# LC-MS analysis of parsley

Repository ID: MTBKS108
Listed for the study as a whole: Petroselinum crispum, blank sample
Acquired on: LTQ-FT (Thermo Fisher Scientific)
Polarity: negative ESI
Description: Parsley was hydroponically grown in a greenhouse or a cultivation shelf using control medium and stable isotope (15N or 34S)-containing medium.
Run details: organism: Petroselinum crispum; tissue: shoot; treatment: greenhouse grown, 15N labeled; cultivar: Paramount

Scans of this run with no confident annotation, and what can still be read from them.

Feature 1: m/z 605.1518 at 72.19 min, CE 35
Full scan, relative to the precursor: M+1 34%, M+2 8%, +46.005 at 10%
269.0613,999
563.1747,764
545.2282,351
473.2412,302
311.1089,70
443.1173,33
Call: Tentative composition C28H29O15-. A better scan would help confirm this. Some main peaks are unassigned, so the spectrum may be mixed.

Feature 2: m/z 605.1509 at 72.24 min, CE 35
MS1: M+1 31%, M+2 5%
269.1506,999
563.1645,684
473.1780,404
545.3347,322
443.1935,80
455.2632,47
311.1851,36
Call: Tentative composition C28H29O15-. A better scan would help confirm this. Some main peaks are unassigned, so the spectrum may be mixed.

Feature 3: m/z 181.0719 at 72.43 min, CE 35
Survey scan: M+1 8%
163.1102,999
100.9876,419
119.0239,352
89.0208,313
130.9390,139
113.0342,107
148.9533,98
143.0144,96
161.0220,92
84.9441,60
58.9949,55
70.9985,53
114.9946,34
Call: Tentative composition C6H13O6-. Some main peaks are unassigned, so the spectrum may be mixed.

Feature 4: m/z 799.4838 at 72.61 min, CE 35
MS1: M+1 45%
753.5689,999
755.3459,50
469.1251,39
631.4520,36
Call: Tentative composition C42H71O14-. Some main peaks are unassigned, so the spectrum may be mixed.

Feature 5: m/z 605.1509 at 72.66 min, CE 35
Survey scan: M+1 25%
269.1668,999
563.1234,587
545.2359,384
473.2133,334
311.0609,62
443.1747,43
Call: Tentative composition C28H29O15-. A better scan would help confirm this. Some main peaks are unassigned, so the spectrum may be mixed.

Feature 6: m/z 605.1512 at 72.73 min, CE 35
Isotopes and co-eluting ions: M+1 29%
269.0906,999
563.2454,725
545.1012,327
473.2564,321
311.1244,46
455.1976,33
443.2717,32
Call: Tentative composition C28H29O15-. A better scan would help confirm this. Some main peaks are unassigned, so the spectrum may be mixed.

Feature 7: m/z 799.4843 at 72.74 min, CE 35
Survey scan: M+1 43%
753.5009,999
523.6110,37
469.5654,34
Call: Tentative composition C42H71O14-. Some main peaks are unassigned, so the spectrum may be mixed.

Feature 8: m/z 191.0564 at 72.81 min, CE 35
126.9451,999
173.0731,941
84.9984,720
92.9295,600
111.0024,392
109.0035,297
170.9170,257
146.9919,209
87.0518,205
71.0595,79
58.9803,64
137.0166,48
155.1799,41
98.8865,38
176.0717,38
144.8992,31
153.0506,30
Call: Tentative composition C7H11O6-. A better scan would help confirm this. Some main peaks are unassigned, so the spectrum may be mixed.

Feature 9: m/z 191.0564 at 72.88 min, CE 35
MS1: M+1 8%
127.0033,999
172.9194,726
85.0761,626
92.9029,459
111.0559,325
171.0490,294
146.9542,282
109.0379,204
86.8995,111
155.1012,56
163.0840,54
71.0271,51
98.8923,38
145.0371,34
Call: Tentative composition C7H11O6-. A better scan would help confirm this. Some main peaks are unassigned, so the spectrum may be mixed.

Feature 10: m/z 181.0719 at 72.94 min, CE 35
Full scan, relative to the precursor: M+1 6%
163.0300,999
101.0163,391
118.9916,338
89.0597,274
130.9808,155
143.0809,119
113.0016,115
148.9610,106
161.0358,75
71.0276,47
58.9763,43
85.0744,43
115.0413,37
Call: Tentative composition C6H13O6-. Some main peaks are unassigned, so the spectrum may be mixed.

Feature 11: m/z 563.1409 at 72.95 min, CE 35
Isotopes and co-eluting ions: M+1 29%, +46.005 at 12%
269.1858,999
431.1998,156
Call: Tentative composition C26H27O14-. A better scan would help confirm this. Some main peaks are unassigned, so the spectrum may be mixed.

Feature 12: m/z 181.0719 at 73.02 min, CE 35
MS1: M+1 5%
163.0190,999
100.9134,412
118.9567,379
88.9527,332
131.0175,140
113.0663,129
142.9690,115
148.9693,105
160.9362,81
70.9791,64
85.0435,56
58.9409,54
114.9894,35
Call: Tentative composition C6H13O6-. A better scan would help confirm this. Some main peaks are unassigned, so the spectrum may be mixed.

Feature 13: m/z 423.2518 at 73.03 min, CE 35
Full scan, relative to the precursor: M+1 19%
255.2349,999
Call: Tentative composition C20H40O7P-.

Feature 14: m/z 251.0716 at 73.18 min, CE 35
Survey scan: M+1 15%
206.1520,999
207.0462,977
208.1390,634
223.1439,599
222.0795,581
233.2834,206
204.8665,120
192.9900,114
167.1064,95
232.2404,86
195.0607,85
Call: Tentative composition C16H11O3-. A better scan would help confirm this.

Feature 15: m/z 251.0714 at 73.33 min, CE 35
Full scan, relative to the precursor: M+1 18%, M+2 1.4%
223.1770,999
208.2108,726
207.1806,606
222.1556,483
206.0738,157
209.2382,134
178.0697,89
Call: Tentative composition C16H11O3-.

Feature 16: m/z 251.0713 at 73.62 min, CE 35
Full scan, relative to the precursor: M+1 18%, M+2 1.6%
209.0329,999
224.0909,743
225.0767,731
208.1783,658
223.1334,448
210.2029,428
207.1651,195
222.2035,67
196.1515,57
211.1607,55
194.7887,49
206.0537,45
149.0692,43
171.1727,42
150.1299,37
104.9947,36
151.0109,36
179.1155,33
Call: Tentative composition C16H11O3-. A better scan would help confirm this. Some main peaks are unassigned, so the spectrum may be mixed.

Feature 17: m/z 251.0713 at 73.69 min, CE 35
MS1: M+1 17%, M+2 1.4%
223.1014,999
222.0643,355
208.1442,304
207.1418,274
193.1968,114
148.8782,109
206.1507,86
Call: Tentative composition C16H11O3-. A better scan would help confirm this.

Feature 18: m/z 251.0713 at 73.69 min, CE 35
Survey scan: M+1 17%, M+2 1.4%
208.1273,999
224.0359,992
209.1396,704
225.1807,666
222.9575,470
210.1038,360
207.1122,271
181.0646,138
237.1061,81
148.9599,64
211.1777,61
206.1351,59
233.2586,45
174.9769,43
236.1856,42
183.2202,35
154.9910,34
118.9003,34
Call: Tentative composition C16H11O3-. A better scan would help confirm this. Some main peaks are unassigned, so the spectrum may be mixed.

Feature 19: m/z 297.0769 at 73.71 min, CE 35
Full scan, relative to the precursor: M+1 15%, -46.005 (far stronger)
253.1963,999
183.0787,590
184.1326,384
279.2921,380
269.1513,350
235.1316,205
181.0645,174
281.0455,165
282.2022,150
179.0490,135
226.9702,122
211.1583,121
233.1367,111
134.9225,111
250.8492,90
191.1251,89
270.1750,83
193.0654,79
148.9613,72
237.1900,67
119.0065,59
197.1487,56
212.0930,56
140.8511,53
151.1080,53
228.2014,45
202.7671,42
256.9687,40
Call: Assigned ions: 281.0455 C16H9O5-, 193.0654 C14H9O-. Tentative composition C17H13O5-. Some main peaks are unassigned, so the spectrum may be mixed.
